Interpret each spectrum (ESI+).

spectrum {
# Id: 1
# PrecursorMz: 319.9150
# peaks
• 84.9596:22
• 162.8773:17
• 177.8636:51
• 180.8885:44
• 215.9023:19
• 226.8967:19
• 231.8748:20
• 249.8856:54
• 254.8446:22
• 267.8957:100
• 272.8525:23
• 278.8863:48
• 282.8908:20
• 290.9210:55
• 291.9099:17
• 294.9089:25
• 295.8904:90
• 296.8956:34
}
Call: Best ion formula, uncertain: C6H5NNaO7P2S+. A better scan would help confirm this. Some main peaks are unassigned, so the spectrum may be mixed. RT = 15.0 min

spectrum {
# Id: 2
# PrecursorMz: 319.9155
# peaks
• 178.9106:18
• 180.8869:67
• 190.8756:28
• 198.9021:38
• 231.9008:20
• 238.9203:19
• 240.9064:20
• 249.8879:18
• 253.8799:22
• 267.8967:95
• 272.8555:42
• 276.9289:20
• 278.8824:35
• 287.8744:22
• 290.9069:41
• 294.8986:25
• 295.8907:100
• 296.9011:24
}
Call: Best ion formula, uncertain: C6H5NNaO7P2S+. A better scan would help confirm this. Some main peaks are unassigned, so the spectrum may be mixed. RT = 15.0 min

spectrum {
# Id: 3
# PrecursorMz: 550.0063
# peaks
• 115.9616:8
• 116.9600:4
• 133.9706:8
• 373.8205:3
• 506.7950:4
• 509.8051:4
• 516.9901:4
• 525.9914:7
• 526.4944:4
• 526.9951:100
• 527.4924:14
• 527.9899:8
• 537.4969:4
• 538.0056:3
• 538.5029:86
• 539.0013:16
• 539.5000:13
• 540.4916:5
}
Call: Likely inorganic or metal-containing ion. A better scan would help confirm this. Confidence 0.70. RT = 15.0 min

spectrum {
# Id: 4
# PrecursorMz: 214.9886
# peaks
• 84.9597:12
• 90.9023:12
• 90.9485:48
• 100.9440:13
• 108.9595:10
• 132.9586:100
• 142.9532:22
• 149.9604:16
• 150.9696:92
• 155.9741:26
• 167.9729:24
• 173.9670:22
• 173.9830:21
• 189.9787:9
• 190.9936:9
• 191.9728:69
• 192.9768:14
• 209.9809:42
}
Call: Likely inorganic or metal-containing ion. Confidence 0.80. RT = 15.0 min

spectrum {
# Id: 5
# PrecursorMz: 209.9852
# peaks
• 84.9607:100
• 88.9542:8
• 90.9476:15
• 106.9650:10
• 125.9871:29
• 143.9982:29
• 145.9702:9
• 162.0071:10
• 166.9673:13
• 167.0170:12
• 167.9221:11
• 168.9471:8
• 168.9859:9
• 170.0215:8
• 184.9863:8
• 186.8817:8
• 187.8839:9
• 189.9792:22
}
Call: Mass differences fit HF to 189.9792. Formula: undetermined. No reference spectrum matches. RT = 15.0 min

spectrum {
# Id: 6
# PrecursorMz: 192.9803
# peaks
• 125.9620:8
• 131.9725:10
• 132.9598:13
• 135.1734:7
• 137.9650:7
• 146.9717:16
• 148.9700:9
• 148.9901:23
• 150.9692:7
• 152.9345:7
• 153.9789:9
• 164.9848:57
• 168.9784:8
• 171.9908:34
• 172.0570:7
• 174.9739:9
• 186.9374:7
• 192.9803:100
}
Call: Best ion formula, uncertain: C5H5O6S+. RT = 14.9 min

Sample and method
Source: Mus musculus
Mass spectrometer: maXis
Dataset: CalTech murine model autism study
